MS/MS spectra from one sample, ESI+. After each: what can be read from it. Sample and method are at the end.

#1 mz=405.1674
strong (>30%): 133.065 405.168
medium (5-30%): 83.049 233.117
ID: Ion formula probably C23H26NaO5+. This scan alone may not settle the call. Elutes at 335 s.
Candidates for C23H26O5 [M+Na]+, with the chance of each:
COc1ccc(C2CC(=O)c3c(OC)cc(OC)c(CC=C(C)C)c3O2)cc1 (0.13)
something else (0.87)
Peak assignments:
405.168 = C23H26NaO5+ (precursor)
233.117 = C14H17O3+ (loss of C9H9NaO2)
133.065 = C9H9O+
83.049 = C5H7O+

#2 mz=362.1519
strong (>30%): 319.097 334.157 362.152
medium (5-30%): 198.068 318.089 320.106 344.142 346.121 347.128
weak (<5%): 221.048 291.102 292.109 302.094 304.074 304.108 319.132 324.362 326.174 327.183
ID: Ion formula probably C20H25ClNO3+. Elutes at 337 s.
Peak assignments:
362.152 = C20H25ClNO3+ (precursor)
347.128 = C19H22ClNO3+•
346.121 = C19H21ClNO3+ (loss of CH4)
344.142 = C20H23ClNO2+ (loss of H2O)
334.157 = C19H25ClNO2+ (loss of CO)
326.174 = C20H24NO3+ (loss of HCl)
320.106 = C17H19ClNO3+ (loss of C3H6)
319.097 = C17H18ClNO3+•
318.089 = C17H17ClNO3+ (loss of C3H8)
302.094 = C17H17ClNO2+ (loss of C3H8O)
198.068 = C10H13ClNO+ (loss of C10H12O2)

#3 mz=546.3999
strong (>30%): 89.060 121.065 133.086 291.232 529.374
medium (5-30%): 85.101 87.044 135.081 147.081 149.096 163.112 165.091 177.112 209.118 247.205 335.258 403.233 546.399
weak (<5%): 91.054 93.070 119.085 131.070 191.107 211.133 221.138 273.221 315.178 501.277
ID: [M+NH4]+ of C29H52O8; a weak lead is CCCCCCCCCc1ccc(OCCOCCOCCOCCOCCOCCOCCO)cc1 or something close to it. Elutes at 336 s.
Candidates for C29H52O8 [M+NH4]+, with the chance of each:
CCCCCCCCCc1ccc(OCCOCCOCCOCCOCCOCCOCCO)cc1 (0.22)
CCCCCCC(C)(C)c1ccc(OCCOCCOCCOCCOCCOCCOCCO)cc1 (0.18)
something else (0.60)
Peak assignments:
546.399 = C29H56NO8+ (precursor)
529.374 = C29H53O8+ (loss of NH3)
403.233 = C20H35O8+ (loss of C9H21N)
291.232 = C19H31O2+
247.205 = C17H27O+
165.091 = C10H13O2+
163.112 = C11H15O+
149.096 = C10H13O+
147.081 = C10H11O+
135.081 = C9H11O+
121.065 = C8H9O+
87.044 = C4H7O2+
85.101 = C6H13+

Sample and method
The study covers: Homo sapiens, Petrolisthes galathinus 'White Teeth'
Instrument: Q Exactive
Sample: extract: methanol-water (1:1); method: C18 reverse phase, ESI positive, Q Exactive
Study: phase2 1000 teeth
Tags: Teeth, Stains
Repository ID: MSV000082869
